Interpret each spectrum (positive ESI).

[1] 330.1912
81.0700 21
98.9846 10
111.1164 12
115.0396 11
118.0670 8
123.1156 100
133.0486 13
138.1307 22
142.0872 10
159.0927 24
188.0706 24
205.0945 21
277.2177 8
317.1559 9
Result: Tentative composition C16H28NO6+. (p = 0.59). RT = 3.7 min.
Peak formulas, by exact mass: 133.0486 C5H9O4+ | 123.1156 C9H15+ | 111.1164 C8H15+ | 81.0700 C6H9+

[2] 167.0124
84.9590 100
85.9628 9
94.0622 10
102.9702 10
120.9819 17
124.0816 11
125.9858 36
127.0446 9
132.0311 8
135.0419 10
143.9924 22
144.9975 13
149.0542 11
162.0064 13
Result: Reads as inorganic or metal-containing ion. (p = 0.80). RT = 5.7 min

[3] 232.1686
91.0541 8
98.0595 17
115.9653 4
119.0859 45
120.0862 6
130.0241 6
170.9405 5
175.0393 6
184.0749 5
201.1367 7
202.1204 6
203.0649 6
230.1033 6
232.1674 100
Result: Tentative composition C15H22NO+. (p = 0.61). RT = 3.7 min.
Peak formulas, by exact mass: 232.1674 precursor | 119.0859 C9H11+ | 98.0595 C5H8NO+ | 91.0541 C7H7+

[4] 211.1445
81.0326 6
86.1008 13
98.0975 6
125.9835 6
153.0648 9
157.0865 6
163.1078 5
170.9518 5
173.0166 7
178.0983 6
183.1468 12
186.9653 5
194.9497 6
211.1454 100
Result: Unassigned. RT = 3.8 min

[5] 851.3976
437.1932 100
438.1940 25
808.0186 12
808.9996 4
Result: Tentative composition C48H60NaO12+. This scan alone may not settle the call. (p = 0.77). RT = 4.0 min

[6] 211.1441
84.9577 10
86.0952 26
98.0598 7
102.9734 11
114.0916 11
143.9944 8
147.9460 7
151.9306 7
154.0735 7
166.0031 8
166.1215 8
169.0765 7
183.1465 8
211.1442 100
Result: Tentatively Cyclo(proline-leucine), CC(C)CC1NC(=O)C2CCCN2C1=O or a related isomer (C11H18N2O2, [M+H]+). RT = 5.5 min

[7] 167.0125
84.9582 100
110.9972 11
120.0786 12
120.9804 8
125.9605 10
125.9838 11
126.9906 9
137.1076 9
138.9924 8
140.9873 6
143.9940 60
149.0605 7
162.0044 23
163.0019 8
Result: Reads as inorganic or metal-containing ion. (p = 0.80). RT = 4.3 min

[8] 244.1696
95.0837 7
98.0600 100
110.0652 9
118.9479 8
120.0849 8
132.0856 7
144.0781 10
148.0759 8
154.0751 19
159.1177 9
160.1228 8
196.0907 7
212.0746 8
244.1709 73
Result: Low-mass fragments fit 98.0600 C5H8NO+. Tentative formulas, best first: C16H22NO+ (score 0.11, explains 20%). RT = 3.8 min

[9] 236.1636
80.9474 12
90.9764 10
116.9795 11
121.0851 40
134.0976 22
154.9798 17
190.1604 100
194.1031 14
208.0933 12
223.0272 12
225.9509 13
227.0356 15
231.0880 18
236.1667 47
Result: The ion is C14H22NO2+. This scan alone may not settle the call. Much of the strong signal is not assigned to this ion. RT = 3.9 min

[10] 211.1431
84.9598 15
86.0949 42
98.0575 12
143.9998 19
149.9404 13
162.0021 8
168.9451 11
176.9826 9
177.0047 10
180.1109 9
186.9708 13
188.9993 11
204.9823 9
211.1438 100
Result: The ion is C11H19N2O2+. This scan alone may not settle the call. Much of the strong signal is not assigned to this ion. RT = 4.3 min

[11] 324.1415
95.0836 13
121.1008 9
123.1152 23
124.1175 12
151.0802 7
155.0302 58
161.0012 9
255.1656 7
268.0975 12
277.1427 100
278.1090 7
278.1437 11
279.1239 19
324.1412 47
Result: The ion is C14H23NNaO6+. This scan alone may not settle the call. RT = 4.0 min

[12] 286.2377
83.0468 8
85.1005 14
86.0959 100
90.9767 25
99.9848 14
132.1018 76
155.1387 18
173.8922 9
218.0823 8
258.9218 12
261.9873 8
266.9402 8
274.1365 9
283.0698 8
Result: Tentatively Leu-C10:0, CCCCCCCCCC(=O)NC(CC(C)C)C(=O)O or a related isomer (C16H31NO3, [M+H]+). (p = 0.58). RT = 4.4 min.
Peak formulas, by exact mass: 132.1018 C6H14NO2+ | 86.0959 C5H12N+ | 85.1005 C6H13+
Structure candidates for C16H31NO3 [M+H]+, most likely first: Leu-C10:0, CCCCCCCCCC(=O)NC(CC(C)C)C(=O)O, p=0.32 | 2-(decanoylamino)hexanoic acid, CCCCCCCCCC(=O)NC(CCCC)C(=O)O, p=0.12 | 2-(decanoylamino)-3-methylpentanoic acid, CCCCCCCCCC(=O)NC(C(=O)O)C(C)CC (in silico), p=0.07 | not listed, p=0.49

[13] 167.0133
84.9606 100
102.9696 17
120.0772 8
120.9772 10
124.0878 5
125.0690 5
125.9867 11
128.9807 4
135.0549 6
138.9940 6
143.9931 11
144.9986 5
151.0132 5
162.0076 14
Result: Reads as inorganic or metal-containing ion. (p = 0.80). RT = 5.1 min

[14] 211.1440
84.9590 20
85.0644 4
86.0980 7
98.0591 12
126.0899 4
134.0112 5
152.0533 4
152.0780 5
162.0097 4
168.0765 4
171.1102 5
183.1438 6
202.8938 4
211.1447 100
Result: Tentative composition C11H19N2O2+. RT = 6.0 min

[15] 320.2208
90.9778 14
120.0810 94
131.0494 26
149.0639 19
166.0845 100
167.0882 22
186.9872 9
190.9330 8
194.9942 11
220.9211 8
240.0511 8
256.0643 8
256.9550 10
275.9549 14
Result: Tentative composition C19H30NO3+. Much of the strong signal is not assigned to this ion. RT = 4.5 min

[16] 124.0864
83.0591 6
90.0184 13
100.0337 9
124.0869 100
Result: The ion is C6H10N3+. This scan alone may not settle the call. RT = 6.7 min

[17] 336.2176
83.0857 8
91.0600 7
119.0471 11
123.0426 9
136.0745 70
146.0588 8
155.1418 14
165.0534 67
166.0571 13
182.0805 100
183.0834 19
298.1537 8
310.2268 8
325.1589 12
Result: [M+H]+ of C19H29NO4; probably C10:0 N-Acyl Tyrosine, CCCCCCCCCC(=O)NC(Cc1ccc(O)cc1)C(=O)O or a near isomer. (p = 0.75). RT = 3.7 min.
Peak formulas, by exact mass: 182.0805 C9H12NO3+ | 165.0534 C9H9O3+ | 155.1418 C10H19O+ | 146.0588 C9H8NO+ | 136.0745 C8H10NO+ | 83.0857 C6H11+
Structure candidates for C19H29NO4 [M+H]+, most likely first: C10:0 N-Acyl Tyrosine, CCCCCCCCCC(=O)NC(Cc1ccc(O)cc1)C(=O)O, p=0.30 | not listed, p=0.70

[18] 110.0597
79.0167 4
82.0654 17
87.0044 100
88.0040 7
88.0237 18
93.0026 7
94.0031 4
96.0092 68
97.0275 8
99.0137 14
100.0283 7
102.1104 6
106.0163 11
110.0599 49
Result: Tentative composition C6H8NO+. Possibly formed in the source. Much of the strong signal is not assigned to this ion. RT = 3.8 min

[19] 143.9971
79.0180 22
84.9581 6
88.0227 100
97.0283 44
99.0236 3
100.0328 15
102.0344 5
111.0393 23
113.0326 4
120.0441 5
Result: Low-mass fragments fit 97.0283 C5H5O2+, 79.0180 C5H3O+. RT = 5.5 min

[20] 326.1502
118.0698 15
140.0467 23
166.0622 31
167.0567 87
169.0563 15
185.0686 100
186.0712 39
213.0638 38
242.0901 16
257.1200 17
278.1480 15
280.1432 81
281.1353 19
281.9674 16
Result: Mass differences fit CH2O2 to 280.1432. RT = 4.0 min

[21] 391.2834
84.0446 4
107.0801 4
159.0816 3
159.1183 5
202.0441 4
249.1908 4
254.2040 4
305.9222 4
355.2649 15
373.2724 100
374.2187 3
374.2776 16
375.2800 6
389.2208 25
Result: C24H39O4+; most likely C24H38O4 as [M+H]+. No structure assigned. (p = 0.79). RT = 3.9 min.
Peak formulas, by exact mass: 373.2724 C24H37O3+ loss of H2O

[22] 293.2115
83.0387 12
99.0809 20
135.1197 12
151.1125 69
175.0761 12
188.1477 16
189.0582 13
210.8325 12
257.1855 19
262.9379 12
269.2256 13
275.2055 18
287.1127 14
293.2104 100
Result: Tentative composition C18H29O3+. This scan alone may not settle the call. RT = 4.4 min

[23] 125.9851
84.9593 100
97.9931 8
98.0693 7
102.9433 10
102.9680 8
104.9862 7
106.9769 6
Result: Likely calcium adduct ion: CaC3H4NO2+. (p = 0.89). RT = 5.1 min

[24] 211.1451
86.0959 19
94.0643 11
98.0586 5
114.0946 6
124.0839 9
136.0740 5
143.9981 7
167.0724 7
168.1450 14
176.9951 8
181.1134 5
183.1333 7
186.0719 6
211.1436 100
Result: Low-mass fragments fit 94.0643 C6H8N+, 86.0959 C5H12N+. Often a marker: 86.0959 (leucine or isoleucine immonium); isomers are possible. RT = 7.1 min

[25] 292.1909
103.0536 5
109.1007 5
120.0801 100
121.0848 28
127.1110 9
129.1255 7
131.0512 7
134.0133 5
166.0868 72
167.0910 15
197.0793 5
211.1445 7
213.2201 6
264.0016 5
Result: The ion is C17H26NO3+. This scan alone may not settle the call. RT = 3.8 min

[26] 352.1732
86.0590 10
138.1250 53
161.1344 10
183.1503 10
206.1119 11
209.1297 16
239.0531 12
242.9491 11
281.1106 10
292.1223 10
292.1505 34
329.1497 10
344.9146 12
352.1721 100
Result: The ion is C16H27NNaO6+. This ion alone may not settle the call. RT = 3.7 min

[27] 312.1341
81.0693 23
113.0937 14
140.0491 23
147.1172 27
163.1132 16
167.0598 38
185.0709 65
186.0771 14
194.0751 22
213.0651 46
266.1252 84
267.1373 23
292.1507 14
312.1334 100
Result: C17H18N3O3+; most likely C17H17N3O3 as [M+H]+. No structure assigned. RT = 3.7 min

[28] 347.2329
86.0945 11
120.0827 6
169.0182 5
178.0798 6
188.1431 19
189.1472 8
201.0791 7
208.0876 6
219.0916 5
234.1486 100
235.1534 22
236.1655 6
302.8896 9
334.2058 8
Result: C20H31N2O3+; most likely C20H30N2O3 as [M+H]+. No structure assigned. (p = 0.80). RT = 3.7 min.
Peak formulas, by exact mass: 234.1486 C14H20NO2+ | 188.1431 C13H18N+

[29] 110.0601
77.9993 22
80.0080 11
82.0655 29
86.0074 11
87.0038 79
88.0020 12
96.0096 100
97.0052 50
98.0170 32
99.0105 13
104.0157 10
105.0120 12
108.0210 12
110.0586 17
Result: Tentative composition C6H8NO+. Much of the strong signal is not assigned to this ion. RT = 4.8 min

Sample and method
Organism listed for the study: Homo sapiens
Acquired on: maXis
Extract: SPE, 100% methanol elution
Material: culture supernatant
Method: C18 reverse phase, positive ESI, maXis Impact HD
Strain: Propionibacterium propionicum F0230
Setting: anaerobic
Medium: brain heart infusion broth
Data set: HMP cultures full set
